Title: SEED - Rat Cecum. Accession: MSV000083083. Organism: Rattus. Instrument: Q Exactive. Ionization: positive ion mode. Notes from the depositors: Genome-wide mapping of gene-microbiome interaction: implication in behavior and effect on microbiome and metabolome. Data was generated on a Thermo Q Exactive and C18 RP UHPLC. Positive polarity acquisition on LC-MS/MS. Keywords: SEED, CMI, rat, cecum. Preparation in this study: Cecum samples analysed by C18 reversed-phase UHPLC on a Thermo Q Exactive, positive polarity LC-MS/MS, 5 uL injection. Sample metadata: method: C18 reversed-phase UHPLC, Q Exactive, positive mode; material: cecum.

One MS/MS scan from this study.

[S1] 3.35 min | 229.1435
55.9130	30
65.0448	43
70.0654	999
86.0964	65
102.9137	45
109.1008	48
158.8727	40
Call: Low-mass fragments fit 86.0964 C5H12N+, 70.0654 C4H8N+. Possible markers: 70.0654 (proline immonium). Tentative formulas, best first: C13H17N4+ (65% of fragment height).
